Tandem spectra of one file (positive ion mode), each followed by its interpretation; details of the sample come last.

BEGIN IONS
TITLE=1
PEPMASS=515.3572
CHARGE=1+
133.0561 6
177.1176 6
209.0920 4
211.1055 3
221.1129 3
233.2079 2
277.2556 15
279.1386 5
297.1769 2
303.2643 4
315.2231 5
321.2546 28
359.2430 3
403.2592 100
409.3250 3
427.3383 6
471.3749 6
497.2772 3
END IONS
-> Ion formula C28H51O8+; adduct and structure open. This scan alone may not settle the call. Much of the strong signal is not assigned to this ion. Observed at 15.3 min.

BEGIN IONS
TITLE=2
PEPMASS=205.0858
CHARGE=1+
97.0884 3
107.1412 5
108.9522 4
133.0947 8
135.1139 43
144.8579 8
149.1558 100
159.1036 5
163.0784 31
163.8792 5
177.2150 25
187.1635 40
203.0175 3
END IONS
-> Ion formula C12H13O3+; adduct and structure open. This scan alone may not settle the call. Much of the strong signal is not assigned to this ion. Observed at 15.4 min.

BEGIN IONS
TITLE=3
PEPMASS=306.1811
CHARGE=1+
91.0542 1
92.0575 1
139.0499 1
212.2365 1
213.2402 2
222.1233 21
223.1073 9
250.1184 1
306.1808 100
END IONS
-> C16H24N3O3+; most likely C16H23N3O3 as [M+H]+. No structure assigned. Observed at 15.5 min.

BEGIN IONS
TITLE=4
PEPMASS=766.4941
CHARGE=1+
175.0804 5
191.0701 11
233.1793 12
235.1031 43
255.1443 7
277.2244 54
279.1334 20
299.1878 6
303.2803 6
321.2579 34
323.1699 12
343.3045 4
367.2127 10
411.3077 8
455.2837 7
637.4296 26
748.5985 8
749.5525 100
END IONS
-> Ion formula C38H72NO14+; adduct and structure open. This scan alone may not settle the call. Observed at 15.7 min.

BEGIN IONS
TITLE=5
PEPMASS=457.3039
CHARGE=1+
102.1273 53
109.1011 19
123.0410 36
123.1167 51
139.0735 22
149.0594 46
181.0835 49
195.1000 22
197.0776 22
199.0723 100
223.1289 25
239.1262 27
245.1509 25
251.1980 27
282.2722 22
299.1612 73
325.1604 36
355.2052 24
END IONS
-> By mass alone: 123.1167 C9H15+, 109.1011 C8H13+, 102.1273 C6H16N+. No formula scored well. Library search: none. Observed at 15.8 min.

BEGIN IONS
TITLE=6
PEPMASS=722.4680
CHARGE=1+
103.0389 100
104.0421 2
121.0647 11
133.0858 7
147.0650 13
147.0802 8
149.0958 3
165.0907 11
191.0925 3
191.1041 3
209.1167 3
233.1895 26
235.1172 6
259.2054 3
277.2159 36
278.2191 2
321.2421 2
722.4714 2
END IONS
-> Tentatively CCCCCCCCc1ccc(OCCOCCOCCOCCOCCOCCOCCOCCOCCOCCOCC(=O)O)cc1 or a related isomer (C36H64O13, [M+NH4]+). Observed at 15.9 min.
Ranked candidates for C36H64O13 [M+NH4]+: CC(C)(C)CC(C)(C)c1ccc(OCCOCCOCCOCCOCCOCCOCCOCCOCCOCCOCC(=O)O)cc1, p=30% | CCCCCCCCc1ccc(OCCOCCOCCOCCOCCOCCOCCOCCOCCOCCOCC(=O)O)cc1, p=14% | something else, p=56%

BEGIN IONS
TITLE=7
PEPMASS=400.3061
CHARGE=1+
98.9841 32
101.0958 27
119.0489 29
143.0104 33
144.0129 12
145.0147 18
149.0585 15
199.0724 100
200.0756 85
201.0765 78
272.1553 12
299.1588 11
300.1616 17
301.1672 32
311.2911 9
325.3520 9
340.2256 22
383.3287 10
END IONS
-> Best ion formula, uncertain: C22H42NO5+. This scan alone may not settle the call. Much of the strong signal is not assigned to this ion. Observed at 16.1 min.

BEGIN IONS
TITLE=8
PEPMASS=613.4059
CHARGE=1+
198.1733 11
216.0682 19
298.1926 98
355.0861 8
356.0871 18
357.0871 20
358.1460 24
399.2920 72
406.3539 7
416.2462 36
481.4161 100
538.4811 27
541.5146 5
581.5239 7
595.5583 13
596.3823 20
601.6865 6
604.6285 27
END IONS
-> Neutral losses: NH3 to 596.3823. Best ion formula, uncertain: C32H57N2O9+. This scan alone may not settle the call. Observed at 16.1 min.

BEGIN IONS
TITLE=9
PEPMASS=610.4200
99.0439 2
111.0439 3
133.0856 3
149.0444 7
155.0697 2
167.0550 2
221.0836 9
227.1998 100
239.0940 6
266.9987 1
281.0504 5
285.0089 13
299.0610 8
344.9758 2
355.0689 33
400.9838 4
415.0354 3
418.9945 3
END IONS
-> Reads as siloxane background ion. Observed at 16.5 min.

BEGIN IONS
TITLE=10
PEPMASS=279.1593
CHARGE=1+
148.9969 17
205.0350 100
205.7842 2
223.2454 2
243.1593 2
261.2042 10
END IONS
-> Ion formula C16H23O4+; adduct and structure open. This scan alone may not settle the call. Much of the strong signal is not assigned to this ion. Observed at 16.5 min.

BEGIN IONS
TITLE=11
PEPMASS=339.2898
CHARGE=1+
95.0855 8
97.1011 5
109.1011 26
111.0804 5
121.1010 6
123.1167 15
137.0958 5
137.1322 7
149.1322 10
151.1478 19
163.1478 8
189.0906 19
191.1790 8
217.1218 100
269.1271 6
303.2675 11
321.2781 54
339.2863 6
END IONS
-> Neutral losses: H2O to 321.2781, 2 H2O to 303.2675. Ion formula C21H39O3+; adduct and structure open. Observed at 16.6 min.

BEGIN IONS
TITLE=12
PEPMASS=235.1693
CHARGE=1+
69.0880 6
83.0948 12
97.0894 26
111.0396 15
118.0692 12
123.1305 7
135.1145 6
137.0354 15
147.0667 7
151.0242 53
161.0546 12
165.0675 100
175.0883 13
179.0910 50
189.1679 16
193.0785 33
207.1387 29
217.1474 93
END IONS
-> Neutral losses: C2H4 to 207.1387. Ion formula C15H23O2+; adduct and structure open. This scan alone may not settle the call. Much of the strong signal is not assigned to this ion. Observed at 16.7 min.

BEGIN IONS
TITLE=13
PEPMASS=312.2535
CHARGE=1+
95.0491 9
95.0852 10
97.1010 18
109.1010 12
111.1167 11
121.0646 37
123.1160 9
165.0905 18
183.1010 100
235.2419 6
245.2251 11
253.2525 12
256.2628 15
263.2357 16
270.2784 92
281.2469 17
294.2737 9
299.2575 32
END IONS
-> By mass alone: 111.1167 C8H15+, 109.1010 C8H13+, 97.1010 C7H13+, 95.0852 C7H11+. No formula scored well. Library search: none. Observed at 16.8 min.

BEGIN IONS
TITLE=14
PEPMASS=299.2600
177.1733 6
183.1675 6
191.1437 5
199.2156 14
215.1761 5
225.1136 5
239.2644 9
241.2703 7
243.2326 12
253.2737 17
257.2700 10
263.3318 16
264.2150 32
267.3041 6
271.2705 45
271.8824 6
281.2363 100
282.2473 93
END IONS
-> Best ion formula, uncertain: C18H35O3+. This scan alone may not settle the call. Much of the strong signal is not assigned to this ion. Observed at 17.0 min.

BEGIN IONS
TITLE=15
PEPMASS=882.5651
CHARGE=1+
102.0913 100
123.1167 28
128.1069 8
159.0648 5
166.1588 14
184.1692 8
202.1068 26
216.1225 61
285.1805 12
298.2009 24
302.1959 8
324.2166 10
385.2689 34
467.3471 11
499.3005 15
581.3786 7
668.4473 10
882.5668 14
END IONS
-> By mass alone: 166.1588 C11H20N+, 123.1167 C9H15+. No formula scored well. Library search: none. Observed at 17.1 min.

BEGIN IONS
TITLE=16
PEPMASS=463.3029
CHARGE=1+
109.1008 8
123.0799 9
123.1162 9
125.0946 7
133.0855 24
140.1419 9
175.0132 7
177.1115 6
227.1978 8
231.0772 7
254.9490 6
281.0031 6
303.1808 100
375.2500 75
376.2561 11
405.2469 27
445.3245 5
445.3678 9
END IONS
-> C25H44NaO6+; most likely C25H44O6 as [M+Na]+. No structure assigned. Another ion of the same compound would help confirm this. Observed at 17.1 min.

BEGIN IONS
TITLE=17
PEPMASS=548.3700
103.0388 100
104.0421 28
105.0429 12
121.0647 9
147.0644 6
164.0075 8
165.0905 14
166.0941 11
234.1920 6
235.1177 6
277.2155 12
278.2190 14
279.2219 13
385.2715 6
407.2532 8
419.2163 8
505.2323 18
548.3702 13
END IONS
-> Best ion formula, uncertain: C28H55NO7P+. The call may need more than this one scan. Observed at 17.4 min.

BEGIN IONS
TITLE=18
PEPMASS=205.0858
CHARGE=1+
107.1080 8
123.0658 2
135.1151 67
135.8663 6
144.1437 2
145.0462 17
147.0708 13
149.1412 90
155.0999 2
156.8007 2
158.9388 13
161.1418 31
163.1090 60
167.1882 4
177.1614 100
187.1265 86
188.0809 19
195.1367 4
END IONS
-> Ion formula C12H13O3+; adduct and structure open. This scan alone may not settle the call. Much of the strong signal is not assigned to this ion. Observed at 17.5 min.

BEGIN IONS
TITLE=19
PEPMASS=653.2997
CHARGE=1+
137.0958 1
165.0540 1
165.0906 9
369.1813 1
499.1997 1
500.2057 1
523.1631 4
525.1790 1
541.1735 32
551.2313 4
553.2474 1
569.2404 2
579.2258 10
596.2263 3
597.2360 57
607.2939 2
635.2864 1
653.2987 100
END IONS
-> Neutral losses: C4H8 to 597.2360. Ranked ion formulas (unconfirmed): C29H49O16+ (score 0.81, explains 97%). If right, neutral C29H48O16, [M+H]+. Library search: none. Observed at 17.7 min.

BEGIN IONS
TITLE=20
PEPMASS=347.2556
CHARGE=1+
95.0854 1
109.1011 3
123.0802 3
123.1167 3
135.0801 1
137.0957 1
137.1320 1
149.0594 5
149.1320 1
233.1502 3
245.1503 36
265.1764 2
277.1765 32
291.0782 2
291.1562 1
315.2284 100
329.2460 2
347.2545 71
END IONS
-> Neutral losses: CH4O to 315.2284. Ranked ion formulas (unconfirmed): C17H35N2O5+ (score 0.19, explains 92%). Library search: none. Observed at 17.7 min.

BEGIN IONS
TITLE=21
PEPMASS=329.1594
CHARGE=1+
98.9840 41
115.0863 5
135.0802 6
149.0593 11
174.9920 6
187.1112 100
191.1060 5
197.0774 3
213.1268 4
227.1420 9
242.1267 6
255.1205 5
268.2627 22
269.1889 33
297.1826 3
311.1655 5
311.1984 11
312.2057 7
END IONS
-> Best ion formula, uncertain: C16H25O7+. The call may need more than this one scan. Observed at 18.0 min.

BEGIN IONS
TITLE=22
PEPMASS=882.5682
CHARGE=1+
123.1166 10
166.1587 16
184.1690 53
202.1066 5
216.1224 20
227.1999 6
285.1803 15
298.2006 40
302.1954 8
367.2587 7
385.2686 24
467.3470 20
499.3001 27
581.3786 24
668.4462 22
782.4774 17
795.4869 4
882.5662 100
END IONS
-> By mass alone: 166.1587 C11H20N+, 123.1166 C9H15+. No formula scored well. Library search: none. Observed at 18.1 min.

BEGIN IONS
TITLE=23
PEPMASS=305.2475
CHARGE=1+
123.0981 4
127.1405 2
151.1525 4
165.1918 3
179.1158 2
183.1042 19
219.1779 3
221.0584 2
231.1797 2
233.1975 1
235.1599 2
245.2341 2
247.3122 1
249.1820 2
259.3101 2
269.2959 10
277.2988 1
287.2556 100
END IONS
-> Ion formula C20H33O2+; adduct and structure open. This scan alone may not settle the call. Much of the strong signal is not assigned to this ion. Observed at 18.1 min.

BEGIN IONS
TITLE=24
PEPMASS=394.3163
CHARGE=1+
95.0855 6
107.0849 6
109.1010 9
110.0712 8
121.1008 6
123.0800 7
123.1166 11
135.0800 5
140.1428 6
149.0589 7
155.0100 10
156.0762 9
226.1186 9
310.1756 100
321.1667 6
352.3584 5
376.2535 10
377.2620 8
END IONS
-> By mass alone: 140.1428 C9H18N+, 123.1166 C9H15+, 121.1008 C9H13+, 109.1010 C8H13+, 95.0855 C7H11+. No formula scored well. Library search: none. Observed at 18.1 min.

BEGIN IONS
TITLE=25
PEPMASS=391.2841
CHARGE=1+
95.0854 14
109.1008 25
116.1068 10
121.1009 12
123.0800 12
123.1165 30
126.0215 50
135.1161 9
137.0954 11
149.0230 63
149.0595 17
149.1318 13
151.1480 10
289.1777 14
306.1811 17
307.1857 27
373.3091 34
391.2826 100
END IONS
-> Best ion formula, uncertain: C24H39O4+. Observed at 18.4 min.
Ranked candidates for C24H38O4 [M+H]+: CC1=CC2CC(C)=C(CCC3(C)CCC(C(C)C(=O)O)OO3)C(C)(C)C2CC1, p=7% | CC(=O)OCC=C(CCC1(C)C(C)CCC2(C)C(C)=CCCC21)COC(C)=O, p=4% | something else, p=89%

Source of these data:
Organism: Homo sapiens
Instrument: LTQ Orbitrap Velos
Study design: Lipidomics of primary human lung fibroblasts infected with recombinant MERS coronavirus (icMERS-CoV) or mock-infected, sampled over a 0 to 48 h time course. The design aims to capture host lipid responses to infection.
Material: primary lung fibroblasts
Method: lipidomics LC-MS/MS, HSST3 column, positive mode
Time: 24 h
Treatment: icMERS-CoV infection
Project: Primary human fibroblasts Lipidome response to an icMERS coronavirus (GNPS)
